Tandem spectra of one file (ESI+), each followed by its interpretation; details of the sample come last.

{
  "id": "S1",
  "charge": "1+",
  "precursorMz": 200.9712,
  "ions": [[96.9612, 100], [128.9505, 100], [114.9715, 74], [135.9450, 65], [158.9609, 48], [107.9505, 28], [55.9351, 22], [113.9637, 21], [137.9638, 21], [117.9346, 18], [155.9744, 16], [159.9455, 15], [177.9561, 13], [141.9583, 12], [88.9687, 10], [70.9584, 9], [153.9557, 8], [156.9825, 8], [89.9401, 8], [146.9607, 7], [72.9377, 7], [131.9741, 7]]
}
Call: Likely inorganic or metal-containing ion. Estimated probability 0.80. It comes off at 14.6 min.

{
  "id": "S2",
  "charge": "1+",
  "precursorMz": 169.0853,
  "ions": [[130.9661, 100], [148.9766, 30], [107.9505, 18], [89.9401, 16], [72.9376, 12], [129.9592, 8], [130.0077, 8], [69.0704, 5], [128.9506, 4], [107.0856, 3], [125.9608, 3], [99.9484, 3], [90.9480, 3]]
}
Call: Tentative composition C9H13O3+. This spectrum alone may not be enough to confirm it. Some main peaks are unassigned, so the spectrum may be mixed. It comes off at 14.4 min.

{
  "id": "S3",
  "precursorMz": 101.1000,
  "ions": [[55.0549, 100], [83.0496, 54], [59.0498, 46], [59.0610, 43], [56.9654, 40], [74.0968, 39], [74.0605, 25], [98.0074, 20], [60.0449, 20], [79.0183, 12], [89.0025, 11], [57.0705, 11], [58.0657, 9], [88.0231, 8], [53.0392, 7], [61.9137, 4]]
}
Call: No formula scored well. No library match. It comes off at 14.8 min.

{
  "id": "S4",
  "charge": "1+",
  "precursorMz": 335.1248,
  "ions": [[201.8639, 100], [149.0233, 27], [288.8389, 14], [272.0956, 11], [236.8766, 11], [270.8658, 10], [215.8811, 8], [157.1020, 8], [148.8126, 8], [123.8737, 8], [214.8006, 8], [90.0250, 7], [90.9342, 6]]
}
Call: Composition C19H20NaO4+; not identified further. This ion alone may not settle the call. Some main peaks are unassigned, so the spectrum may be mixed. It comes off at 14.5 min.

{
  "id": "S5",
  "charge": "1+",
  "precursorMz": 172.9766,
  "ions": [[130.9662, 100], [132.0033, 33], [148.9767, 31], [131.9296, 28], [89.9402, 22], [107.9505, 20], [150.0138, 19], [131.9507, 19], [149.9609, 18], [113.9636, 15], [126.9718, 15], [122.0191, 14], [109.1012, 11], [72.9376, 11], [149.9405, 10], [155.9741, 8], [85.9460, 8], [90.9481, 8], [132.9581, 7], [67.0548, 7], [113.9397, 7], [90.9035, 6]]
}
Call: Likely inorganic or metal-containing ion. Estimated probability 0.80. It comes off at 15.0 min.

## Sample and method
Organisms in the study include: Bacteria, Fungi
Acquired on: Q Exactive Plus
Sample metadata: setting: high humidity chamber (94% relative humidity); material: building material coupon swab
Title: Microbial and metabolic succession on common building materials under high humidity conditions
